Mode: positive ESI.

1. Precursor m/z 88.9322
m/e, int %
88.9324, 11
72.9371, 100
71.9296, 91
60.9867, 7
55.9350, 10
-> Likely inorganic or metal-containing ion. Estimated probability 0.80. Retention time: 1254 s.

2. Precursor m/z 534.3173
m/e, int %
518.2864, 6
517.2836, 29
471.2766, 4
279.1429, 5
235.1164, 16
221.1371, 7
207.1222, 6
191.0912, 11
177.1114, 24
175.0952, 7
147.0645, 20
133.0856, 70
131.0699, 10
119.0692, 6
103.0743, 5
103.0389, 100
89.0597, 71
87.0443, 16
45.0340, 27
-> Fragments with one fitting formula: 133.0856 C6H13O3+, 131.0699 C6H11O3+, 103.0389 C4H7O3+, 89.0597 C4H9O2+, 87.0443 C4H7O2+, 45.0340 C2H5O+. Often a marker: 133.0856 (polyethylene glycol unit), 89.0597 (polyethylene glycol unit); isomers are possible. Candidate ion formulas, none certain: C28H44N3O7+, score 0.27. Retention time: 1269 s.

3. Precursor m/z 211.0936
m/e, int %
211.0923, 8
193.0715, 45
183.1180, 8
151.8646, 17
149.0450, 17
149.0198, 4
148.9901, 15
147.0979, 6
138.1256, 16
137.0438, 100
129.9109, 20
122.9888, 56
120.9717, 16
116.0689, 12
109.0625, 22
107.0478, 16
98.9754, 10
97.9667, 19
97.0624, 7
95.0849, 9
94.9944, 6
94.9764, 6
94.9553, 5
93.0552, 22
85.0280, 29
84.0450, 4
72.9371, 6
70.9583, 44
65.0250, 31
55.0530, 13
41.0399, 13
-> Fragments with one fitting formula: 95.0849 C7H11+, 93.0552 C3H9O3+, 85.0280 C4H5O2+. Retention time: 1278 s.

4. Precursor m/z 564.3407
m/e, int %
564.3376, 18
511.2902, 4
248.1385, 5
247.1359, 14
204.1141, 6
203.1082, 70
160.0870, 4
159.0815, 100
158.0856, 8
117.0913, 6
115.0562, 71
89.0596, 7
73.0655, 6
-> Fragments with one fitting formula: 117.0913 C6H13O2+, 89.0596 C4H9O2+. Retention time: 1284 s.

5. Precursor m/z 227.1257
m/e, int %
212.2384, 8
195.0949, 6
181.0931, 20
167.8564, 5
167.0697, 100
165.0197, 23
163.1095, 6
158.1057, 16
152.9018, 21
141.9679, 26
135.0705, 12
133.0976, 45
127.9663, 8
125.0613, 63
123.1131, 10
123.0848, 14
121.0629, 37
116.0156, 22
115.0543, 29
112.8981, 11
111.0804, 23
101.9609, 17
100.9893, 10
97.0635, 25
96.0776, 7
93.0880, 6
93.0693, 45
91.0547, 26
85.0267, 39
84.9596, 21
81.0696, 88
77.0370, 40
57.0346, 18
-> Fragments with one fitting formula: 93.0693 C7H9+, 81.0696 C6H9+. Retention time: 1301 s.

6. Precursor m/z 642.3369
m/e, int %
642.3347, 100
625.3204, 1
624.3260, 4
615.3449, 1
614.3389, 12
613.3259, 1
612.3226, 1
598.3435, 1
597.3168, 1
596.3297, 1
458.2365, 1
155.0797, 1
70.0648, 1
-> Precursor loses H2O to 624.3260, CO to 614.3389. Fragments with one fitting formula: 70.0648 C4H8N+. Candidate ion formulas, none certain: C46H44NO2+, score 0.62. Retention time: 1309 s.

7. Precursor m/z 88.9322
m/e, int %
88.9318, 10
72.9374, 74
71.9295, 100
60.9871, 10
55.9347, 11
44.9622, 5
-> Likely inorganic or metal-containing ion. Estimated probability 0.80. Retention time: 1325 s.

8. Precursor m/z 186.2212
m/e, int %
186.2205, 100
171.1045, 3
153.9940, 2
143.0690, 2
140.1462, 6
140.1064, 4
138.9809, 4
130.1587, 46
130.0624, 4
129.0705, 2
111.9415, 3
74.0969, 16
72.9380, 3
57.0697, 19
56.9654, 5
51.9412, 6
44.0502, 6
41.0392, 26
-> Precursor loses C4H8 to 130.1587. Tentative composition C12H28N+. This spectrum alone may not be enough to confirm it. Estimated probability 0.84. Retention time: 1332 s.

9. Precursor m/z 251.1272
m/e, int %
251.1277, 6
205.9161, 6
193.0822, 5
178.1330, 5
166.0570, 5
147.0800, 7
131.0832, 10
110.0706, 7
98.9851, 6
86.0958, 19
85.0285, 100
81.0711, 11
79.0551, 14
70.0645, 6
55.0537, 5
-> Fragments with one fitting formula: 110.0706 C5H8N3+, 86.0958 C5H12N+, 85.0285 C4H5O2+, 70.0645 C4H8N+. Often a marker: 86.0958 (leucine or isoleucine immonium); isomers are possible. Retention time: 1342 s.

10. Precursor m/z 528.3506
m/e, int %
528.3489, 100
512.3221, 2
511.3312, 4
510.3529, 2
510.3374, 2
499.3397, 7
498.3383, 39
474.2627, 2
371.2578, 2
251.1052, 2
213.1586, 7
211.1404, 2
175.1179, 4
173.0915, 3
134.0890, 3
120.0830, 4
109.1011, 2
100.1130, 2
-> Precursor loses CH2O to 498.3383. Fragments with one fitting formula: 173.0915 C7H13N2O3+, 109.1011 C8H13+. Retention time: 1355 s.

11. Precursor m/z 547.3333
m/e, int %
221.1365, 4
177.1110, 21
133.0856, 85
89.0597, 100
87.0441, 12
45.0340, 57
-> [M+H]+ of C24H50O13, probably dodecaethylene glycol, OCCOCCOCCOCCOCCOCCOCCOCCOCCOCCOCCOCCO. Class: Organooxygen compounds. Estimated probability 0.81. Retention time: 1361 s.
Structure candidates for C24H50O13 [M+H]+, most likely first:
- dodecaethylene glycol, OCCOCCOCCOCCOCCOCCOCCOCCOCCOCCOCCOCCO 0.81
- not listed 0.19

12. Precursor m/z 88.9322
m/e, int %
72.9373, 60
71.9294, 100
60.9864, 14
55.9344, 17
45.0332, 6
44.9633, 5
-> Likely inorganic or metal-containing ion. Estimated probability 0.80. Retention time: 1362 s.

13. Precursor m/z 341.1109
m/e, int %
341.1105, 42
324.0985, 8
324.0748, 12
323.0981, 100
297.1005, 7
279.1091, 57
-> Tentative composition C16H18N2NaO5+. Estimated probability 0.66. Retention time: 1368 s.

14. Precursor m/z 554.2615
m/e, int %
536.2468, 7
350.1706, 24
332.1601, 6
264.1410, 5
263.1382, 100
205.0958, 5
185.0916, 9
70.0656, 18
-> [M+H]+ of C28H35N5O7; probably NCC(=O)NC(Cc1ccccc1)C(=O)NC(CO)C(=O)N1CCCC1C(=O)NC(Cc1ccccc1)C(=O)O or a near isomer. Class: Polypeptides. Estimated probability 0.77. Retention time: 1373 s.
Structure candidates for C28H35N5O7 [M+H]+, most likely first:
- NCC(=O)NC(Cc1ccccc1)C(=O)NC(CO)C(=O)N1CCCC1C(=O)NC(Cc1ccccc1)C(=O)O 0.77
- not listed 0.23

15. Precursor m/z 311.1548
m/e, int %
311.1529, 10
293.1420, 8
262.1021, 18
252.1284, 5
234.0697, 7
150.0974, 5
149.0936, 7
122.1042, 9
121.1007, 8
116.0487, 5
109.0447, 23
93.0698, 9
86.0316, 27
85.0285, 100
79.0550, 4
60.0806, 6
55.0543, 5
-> Fragments with one fitting formula: 121.1007 C9H13+, 93.0698 C7H9+, 85.0285 C4H5O2+, 60.0806 C3H10N+, 55.0543 C4H7+. Often a marker: 85.0285 (the acylcarnitine marker); isomers are possible. Retention time: 1379 s.

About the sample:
Organism: Homo sapiens
Instrument: 6545 Q-TOF LC/MS
Dataset: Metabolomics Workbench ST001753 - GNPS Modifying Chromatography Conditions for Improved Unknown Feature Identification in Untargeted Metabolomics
